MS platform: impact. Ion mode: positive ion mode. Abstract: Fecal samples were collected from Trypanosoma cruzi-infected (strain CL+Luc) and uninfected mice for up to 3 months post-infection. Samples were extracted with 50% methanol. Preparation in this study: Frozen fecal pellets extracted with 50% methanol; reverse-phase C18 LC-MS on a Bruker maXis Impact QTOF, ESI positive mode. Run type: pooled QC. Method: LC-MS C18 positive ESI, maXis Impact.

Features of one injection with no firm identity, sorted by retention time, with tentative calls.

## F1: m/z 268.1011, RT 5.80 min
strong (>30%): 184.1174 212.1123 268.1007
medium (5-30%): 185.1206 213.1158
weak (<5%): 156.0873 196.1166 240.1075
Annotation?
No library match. Formula candidates: C13H18NO3S+ (score 0.84, explains 79%). Top candidate: [M+H]+ of C13H17NO3S. Assuming C13H18NO3S+: fragments: 212.1123 C11H18NOS+, 196.1166 C11H18NS+, 184.1174 C10H18NS+.

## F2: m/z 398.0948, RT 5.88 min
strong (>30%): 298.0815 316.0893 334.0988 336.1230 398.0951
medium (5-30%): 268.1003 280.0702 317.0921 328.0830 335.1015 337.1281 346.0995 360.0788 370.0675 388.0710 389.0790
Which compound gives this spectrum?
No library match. Formula candidates: C14H24NO8S2+ (score 0.11, explains 83%).

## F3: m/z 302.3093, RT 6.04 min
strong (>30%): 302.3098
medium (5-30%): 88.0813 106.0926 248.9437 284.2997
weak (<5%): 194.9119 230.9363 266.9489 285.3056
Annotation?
Tentative composition C18H40NO2+. A better scan would help confirm this.

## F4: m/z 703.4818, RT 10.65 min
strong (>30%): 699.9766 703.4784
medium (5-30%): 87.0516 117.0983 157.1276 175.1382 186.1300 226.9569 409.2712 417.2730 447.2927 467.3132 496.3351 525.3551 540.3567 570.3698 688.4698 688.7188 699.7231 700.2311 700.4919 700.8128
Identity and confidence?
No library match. No formula scored well.

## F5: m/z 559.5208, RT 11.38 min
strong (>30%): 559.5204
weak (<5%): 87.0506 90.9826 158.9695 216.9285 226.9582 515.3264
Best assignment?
Reads as inorganic or metal-containing ion.

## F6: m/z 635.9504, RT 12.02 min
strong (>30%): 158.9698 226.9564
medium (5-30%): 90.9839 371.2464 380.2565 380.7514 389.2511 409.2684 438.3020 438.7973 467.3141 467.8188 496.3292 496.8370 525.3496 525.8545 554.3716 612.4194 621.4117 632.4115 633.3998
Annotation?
Reads as inorganic or metal-containing ion.
